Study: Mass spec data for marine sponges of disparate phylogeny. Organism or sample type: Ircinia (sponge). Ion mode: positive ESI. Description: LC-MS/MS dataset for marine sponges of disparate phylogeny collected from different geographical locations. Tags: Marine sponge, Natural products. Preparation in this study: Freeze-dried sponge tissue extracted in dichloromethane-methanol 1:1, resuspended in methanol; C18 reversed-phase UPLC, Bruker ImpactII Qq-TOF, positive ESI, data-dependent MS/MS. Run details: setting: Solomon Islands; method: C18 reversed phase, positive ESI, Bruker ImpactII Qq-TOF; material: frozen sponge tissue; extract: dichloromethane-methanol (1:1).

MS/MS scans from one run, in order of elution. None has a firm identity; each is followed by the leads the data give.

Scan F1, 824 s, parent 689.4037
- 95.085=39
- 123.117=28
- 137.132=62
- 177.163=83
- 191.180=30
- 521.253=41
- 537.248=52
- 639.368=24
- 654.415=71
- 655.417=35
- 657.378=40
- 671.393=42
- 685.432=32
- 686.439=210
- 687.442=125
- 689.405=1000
Losses from the precursor: H2O to 671.393, CH4O to 657.378. Fragments with one fitting formula: 123.117 C9H15+, 95.085 C7H11+. Formula: undetermined. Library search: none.

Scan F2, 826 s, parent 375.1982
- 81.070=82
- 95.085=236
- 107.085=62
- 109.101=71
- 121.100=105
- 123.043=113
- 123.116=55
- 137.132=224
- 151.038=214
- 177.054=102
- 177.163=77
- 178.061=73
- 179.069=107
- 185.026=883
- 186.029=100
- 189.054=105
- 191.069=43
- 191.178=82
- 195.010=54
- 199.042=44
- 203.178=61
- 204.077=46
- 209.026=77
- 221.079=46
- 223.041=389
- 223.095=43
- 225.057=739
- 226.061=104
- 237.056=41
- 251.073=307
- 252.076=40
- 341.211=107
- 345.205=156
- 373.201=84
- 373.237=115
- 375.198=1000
Likely calcium adduct ion: CaC18H36O3Cl+. Confidence 0.61.

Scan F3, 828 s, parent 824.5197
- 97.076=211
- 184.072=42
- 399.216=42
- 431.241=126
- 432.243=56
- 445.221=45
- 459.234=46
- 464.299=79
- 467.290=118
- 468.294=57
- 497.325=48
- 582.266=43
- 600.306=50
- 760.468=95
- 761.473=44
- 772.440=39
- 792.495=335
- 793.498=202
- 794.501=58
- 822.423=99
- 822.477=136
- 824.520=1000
Losses from the precursor: CH4O to 792.495. Fragments with one fitting formula: 97.076 C5H9N2+. Formula: undetermined. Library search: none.

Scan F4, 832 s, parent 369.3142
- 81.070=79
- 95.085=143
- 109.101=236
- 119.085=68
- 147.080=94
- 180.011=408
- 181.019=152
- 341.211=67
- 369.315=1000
Fragments with one fitting formula: 109.101 C8H13+, 95.085 C7H11+, 81.070 C6H9+. Formula: undetermined. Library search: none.

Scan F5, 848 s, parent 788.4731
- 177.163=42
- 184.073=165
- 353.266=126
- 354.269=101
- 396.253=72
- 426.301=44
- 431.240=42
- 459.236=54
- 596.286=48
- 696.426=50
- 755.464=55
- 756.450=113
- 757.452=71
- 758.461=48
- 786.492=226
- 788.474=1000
Losses from the precursor: CH2O to 758.461, CH4O to 756.450. Formula: undetermined. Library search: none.

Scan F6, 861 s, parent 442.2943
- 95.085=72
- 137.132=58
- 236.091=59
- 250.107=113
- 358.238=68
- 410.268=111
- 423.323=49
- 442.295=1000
Tentative composition C27H40NO4+. Confidence 0.52.
Chance of each structure for C27H39NO4 [M+H]+: CCCCOc1ccc2c(O)c(OCC=C(C)CCC=C(C)C)c(=O)n(CCCC)c2c1, p=0.13; CCCCOc1c(OCC=C(C)CCC=C(C)C)c2ccc(O)cc2n(CCCC)c1=O, p=0.04; CCCCOc1c(O)c2ccc(OCC=C(C)CCC=C(C)C)cc2n(CCCC)c1=O, p=0.04; something else, p=0.79
Fragment ions: 95.085 C7H11+; 236.091 C12H14NO4+; 250.107 C13H16NO4+; 358.238 C22H32NO3+; 410.268 C26H36NO3+; 442.295 precursor

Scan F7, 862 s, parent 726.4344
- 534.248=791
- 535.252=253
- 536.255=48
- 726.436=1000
Ranked ion formulas (unconfirmed): C45H60NO7+ (100% of fragment height). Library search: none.

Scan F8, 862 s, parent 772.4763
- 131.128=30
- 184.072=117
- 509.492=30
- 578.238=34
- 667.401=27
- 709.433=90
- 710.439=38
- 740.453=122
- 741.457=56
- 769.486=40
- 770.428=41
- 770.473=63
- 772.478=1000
Losses from the precursor: CH4O to 740.453. Fragments with one fitting formula: 131.128 C5H15N4+. Formula: undetermined. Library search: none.

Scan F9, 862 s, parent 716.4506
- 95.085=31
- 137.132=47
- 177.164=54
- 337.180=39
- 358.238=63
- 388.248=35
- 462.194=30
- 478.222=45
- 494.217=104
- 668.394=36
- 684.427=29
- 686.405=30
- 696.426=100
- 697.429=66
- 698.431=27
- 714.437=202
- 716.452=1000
Fragments with one fitting formula: 95.085 C7H11+. Ranked ion formulas (unconfirmed): C44H62NO7+ (91% of fragment height). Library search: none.

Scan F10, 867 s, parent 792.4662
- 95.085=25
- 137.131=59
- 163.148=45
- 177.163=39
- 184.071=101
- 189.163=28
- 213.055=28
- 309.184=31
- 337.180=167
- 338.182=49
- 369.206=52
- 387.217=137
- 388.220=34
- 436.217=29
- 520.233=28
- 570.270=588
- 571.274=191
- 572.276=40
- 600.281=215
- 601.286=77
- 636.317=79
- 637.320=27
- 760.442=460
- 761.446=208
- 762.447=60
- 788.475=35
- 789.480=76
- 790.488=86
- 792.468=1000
Losses from the precursor: CH4O to 760.442. Fragments with one fitting formula: 163.148 C12H19+. Formula: undetermined. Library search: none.

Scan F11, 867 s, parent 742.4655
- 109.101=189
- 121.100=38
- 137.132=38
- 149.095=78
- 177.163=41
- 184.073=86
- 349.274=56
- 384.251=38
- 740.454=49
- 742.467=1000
Fragments with one fitting formula: 121.100 C9H13+, 109.101 C8H13+. Formula: undetermined. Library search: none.

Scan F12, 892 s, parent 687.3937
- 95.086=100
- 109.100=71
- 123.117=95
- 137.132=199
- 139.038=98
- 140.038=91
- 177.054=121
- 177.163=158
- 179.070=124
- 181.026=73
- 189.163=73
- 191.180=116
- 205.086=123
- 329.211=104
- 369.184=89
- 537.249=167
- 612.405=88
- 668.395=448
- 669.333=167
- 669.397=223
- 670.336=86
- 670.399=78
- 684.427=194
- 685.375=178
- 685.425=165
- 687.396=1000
Fragments with one fitting formula: 123.117 C9H15+, 95.086 C7H11+. Formula: undetermined. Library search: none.

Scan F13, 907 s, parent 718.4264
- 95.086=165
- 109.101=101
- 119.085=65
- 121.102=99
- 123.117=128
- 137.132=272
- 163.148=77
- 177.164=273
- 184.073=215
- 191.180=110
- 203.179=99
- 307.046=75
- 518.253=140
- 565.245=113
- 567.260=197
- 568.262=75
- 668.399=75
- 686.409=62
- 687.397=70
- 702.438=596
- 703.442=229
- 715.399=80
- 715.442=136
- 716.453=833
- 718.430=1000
Fragments with one fitting formula: 163.148 C12H19+, 123.117 C9H15+, 121.102 C9H13+, 119.085 C9H11+, 109.101 C8H13+, 95.086 C7H11+. Formula: undetermined. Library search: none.

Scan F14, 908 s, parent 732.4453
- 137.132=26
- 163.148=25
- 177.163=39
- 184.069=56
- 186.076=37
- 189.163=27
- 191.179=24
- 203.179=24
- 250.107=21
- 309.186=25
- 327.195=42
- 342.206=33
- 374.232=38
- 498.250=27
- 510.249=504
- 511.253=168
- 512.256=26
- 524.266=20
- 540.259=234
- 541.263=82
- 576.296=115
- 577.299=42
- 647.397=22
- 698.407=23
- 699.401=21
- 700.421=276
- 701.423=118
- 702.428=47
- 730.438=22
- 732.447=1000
Losses from the precursor: CH4O to 700.421. Formula: undetermined. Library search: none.

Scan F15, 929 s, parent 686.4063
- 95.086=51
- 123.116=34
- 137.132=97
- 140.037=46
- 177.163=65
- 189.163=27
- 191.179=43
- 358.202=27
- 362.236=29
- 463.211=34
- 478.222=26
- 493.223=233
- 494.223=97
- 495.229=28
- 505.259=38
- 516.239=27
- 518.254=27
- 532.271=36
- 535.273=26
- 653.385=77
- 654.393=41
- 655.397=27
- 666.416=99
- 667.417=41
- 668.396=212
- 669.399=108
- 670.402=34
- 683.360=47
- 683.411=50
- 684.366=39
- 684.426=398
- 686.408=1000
Losses from the precursor: H2O to 668.396. Fragments with one fitting formula: 95.086 C7H11+. Formula: undetermined. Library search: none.
